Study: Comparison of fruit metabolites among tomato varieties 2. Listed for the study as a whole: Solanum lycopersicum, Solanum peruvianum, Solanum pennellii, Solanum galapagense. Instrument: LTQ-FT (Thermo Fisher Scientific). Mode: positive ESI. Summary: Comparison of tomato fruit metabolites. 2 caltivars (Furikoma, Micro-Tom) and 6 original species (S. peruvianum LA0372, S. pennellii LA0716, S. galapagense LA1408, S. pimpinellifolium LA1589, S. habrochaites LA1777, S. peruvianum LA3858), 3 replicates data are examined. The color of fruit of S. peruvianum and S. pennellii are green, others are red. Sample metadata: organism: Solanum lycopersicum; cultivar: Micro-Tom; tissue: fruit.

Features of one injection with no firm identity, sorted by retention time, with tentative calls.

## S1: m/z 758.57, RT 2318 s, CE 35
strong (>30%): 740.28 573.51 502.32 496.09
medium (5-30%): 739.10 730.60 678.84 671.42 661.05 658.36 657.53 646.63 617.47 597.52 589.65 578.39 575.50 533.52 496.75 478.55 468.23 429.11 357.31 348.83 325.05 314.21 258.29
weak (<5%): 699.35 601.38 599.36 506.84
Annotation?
Ion formula probably C42H81NO8P+.

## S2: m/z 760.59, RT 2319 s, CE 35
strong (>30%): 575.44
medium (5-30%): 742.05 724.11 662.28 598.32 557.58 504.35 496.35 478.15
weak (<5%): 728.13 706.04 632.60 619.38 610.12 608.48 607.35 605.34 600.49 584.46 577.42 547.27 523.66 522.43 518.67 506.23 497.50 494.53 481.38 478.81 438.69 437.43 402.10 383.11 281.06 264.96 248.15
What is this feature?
Ion formula probably C42H83NO8P+.

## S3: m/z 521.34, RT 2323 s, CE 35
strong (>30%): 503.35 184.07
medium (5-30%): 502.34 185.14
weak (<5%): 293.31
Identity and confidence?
Ion formula probably C26H51NO7P+. Likely class: Glycerophospholipids. What was isolated is the M+1 isotope of that ion.

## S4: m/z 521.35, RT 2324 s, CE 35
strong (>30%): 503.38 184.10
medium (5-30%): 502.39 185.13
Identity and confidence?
A weak lead: LPC 18:2, C26H50NO7P, [M+H]+. What was isolated is the M+1 isotope of that ion.

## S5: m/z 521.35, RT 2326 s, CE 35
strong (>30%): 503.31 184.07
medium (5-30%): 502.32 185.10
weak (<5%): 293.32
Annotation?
A weak lead: LPC 18:2, C26H50NO7P, [M+H]+. What was isolated is the M+1 isotope of that ion.

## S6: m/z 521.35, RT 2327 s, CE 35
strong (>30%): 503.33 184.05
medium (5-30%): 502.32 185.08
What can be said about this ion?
Ion formula probably C26H51NO7P+. What was isolated is the M+1 isotope of that ion.

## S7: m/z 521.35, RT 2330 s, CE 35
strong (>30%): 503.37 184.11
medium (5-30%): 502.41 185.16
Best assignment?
A weak lead: LPC 18:2, C26H50NO7P, [M+H]+. What was isolated is the M+1 isotope of that ion.

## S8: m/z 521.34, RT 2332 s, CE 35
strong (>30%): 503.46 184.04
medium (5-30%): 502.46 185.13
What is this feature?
Ion formula probably C26H51NO7P+. What was isolated is the M+1 isotope of that ion.

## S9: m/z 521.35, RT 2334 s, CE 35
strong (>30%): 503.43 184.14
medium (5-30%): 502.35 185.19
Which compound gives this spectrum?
Ion formula probably C26H51NO7P+. What was isolated is the M+1 isotope of that ion.

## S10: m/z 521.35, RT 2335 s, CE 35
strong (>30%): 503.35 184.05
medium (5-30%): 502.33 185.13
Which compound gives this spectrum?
Likely formula C26H50NO7P ([M+H]+, ion C26H51NO7P+). What was isolated is the M+1 isotope of that ion.

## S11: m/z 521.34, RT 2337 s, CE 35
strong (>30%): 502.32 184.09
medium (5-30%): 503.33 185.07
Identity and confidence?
Likely formula C26H50NO7P ([M+H]+, ion C26H51NO7P+). Likely class: Glycerophospholipids. What was isolated is the M+1 isotope of that ion.

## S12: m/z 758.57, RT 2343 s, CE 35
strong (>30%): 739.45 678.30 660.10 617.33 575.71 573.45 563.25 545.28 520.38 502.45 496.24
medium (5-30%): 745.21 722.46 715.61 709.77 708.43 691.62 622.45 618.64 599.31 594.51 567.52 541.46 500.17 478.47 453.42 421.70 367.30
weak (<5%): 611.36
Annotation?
Ion formula probably C42H81NO8P+. A better scan would help confirm this.

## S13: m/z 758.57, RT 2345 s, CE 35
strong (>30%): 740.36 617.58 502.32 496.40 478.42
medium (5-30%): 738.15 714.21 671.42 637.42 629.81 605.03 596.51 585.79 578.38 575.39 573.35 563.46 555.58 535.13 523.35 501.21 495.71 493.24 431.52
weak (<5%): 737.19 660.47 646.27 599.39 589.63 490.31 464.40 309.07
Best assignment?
Ion formula probably C42H81NO8P+. A better scan would help confirm this.

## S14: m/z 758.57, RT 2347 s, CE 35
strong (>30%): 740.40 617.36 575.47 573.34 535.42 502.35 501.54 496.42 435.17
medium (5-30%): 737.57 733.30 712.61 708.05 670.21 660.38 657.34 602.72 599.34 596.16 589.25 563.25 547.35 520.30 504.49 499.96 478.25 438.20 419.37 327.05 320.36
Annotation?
Ion formula probably C42H81NO8P+. A better scan would help confirm this.

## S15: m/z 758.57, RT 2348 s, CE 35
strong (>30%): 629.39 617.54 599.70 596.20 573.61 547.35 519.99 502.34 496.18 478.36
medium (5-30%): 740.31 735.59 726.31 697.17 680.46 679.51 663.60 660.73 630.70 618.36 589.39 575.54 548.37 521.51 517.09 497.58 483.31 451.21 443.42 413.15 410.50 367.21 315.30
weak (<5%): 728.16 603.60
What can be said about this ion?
Ion formula probably C42H81NO8P+. A better scan would help confirm this.

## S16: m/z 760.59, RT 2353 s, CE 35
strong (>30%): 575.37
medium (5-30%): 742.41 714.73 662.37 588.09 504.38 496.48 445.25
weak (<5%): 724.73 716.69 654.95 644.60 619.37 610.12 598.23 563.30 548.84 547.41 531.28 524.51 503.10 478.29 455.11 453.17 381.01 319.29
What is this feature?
A weak lead: PC 34:1, C42H83NO8P, [M]+.
